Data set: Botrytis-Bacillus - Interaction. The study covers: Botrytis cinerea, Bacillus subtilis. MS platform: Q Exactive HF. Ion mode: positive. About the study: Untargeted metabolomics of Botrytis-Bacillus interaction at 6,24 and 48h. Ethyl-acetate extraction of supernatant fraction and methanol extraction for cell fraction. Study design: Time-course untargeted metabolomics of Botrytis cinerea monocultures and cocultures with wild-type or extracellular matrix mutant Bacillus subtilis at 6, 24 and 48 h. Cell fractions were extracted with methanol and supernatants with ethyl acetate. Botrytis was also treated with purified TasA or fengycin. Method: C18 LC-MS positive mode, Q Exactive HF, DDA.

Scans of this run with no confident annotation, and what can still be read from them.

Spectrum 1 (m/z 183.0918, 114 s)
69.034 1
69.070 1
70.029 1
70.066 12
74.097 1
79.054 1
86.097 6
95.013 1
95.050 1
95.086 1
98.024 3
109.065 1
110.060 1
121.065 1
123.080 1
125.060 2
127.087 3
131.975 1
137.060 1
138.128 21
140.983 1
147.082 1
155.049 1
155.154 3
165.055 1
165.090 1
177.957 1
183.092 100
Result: Best ion formula, uncertain: C12H11N2+. Possibly formed in the source.

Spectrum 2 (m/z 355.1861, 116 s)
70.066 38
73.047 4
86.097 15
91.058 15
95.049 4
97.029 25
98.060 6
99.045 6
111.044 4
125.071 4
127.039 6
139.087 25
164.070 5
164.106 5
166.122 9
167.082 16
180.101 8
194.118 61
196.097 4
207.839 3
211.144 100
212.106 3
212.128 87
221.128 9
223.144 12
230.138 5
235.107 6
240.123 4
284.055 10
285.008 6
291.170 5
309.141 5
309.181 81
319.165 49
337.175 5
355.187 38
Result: Ion C17H27N2O6+, likely [M+H]+ of C17H26N2O6; structure open.
Ranked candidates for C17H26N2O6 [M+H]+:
  CC(C)CC1C(=O)N2CCCC2C2(O)OC(C(=O)O)(C(C)C)C(=O)N12, p=26%
  something else, p=74%
Peak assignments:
  70.066 C4H8N+
  86.097 C5H12N+
  95.049 C6H7O+
  97.029 C5H5O2+
  98.060 C5H8NO+
  99.045 C5H7O2+
  127.039 C6H7O3+
  139.087 C7H11N2O+
  167.082 C8H11N2O2+ loss of C9H16O4
  194.118 C11H16NO2+ loss of C6H11NO4
  196.097 C10H14NO3+ loss of C7H13NO3
  211.144 C11H19N2O2+ loss of C6H8O4
  212.128 C11H18NO3+ loss of C6H9NO3
  230.138 C11H20NO4+ loss of C6H7NO2
  309.181 C16H25N2O4+ loss of CH2O2
  355.187 C17H27N2O6+ precursor

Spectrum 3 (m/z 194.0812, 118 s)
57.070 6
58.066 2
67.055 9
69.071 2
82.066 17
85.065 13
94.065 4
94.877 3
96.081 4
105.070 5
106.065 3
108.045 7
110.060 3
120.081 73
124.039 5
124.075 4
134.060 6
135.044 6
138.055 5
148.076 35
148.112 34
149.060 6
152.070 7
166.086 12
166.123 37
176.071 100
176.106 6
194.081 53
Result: Ion C10H12NO3+, likely [M+H]+ of C10H11NO3; structure open.
Ranked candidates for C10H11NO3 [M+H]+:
  N-Formyl-phenylalanine, O=CNC(Cc1ccccc1)C(=O)O, p=14%
  something else, p=86%
Peak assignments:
  57.070 C4H9+ loss of C6H3NO3
  67.055 C5H7+ loss of C5H5NO3
  82.066 C5H8N+ loss of C5H4O3
  85.065 C5H9O+ loss of C5H3NO2
  94.065 C6H8N+ loss of C4H4O3
  105.070 C8H9+ loss of C2H3NO3
  108.045 C6H6NO+ loss of C4H6O2
  120.081 C8H10N+ loss of C2H2O3
  124.039 C6H6NO2+ loss of C4H6O
  124.075 C7H10NO+ loss of C3H2O2
  134.060 C8H8NO+ loss of C2H4O2
  135.044 C8H7O2+ loss of C2H5NO
  138.055 C7H8NO2+ loss of C3H4O
  148.076 C9H10NO+ loss of CH2O2
  149.060 C9H9O2+ loss of CH3NO
  152.070 C8H10NO2+ loss of C2H2O
  166.086 C9H12NO2+ loss of CO
  176.071 C10H10NO2+ loss of H2O
  194.081 C10H12NO3+ precursor

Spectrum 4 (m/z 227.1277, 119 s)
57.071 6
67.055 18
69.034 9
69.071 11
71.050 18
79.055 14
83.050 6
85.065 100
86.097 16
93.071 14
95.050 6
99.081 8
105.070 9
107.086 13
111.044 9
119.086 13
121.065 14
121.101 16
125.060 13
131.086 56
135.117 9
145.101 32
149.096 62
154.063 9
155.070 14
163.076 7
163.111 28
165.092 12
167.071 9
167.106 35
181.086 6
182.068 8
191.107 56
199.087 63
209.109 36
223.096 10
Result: Losses from the precursor: 2 H2O to 191.107, C2H4O2 to 167.106, CH2O2 + H2O to 163.111. Fragments with one fitting formula: 167.071 C9H11O3+, 149.096 C10H13O+, 135.117 C10H15+, 125.060 C7H9O2+, 121.101 C9H13+, 121.065 C8H9O+, 119.086 C9H11+, 111.044 C6H7O2+, 107.086 C8H11+, 105.070 C8H9+, 99.081 C6H11O+, 95.050 C6H7O+, 93.071 C7H9+, 86.097 C5H12N+, 85.065 C5H9O+, 83.050 C5H7O+, 79.055 C6H7+. Commonly read as 86.097 (leucine or isoleucine immonium), though other structures fit.

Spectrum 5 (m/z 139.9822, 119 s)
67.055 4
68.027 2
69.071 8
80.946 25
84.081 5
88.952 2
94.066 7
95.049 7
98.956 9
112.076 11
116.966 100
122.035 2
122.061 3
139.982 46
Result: Unknown.

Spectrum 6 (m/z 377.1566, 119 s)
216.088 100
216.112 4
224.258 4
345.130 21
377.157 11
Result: Tentatively COC(=O)NC(CCc1c(C)nc2n(C)c3nc[nH]c3c(=O)n12)C(=O)OC (C16H20N6O5, [M+H]+). A better scan would help confirm this.
Ranked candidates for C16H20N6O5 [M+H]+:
  COC(=O)NC(CCc1c(C)nc2n(C)c3nc[nH]c3c(=O)n12)C(=O)OC, p=69%
  something else, p=31%

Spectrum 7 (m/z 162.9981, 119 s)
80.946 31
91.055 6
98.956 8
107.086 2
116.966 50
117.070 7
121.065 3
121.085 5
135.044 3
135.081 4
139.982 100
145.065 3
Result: Reads as inorganic or metal-containing ion.

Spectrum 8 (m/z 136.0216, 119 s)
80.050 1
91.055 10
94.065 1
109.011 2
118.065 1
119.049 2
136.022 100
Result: Best ion formula, uncertain: C7H6NS+.
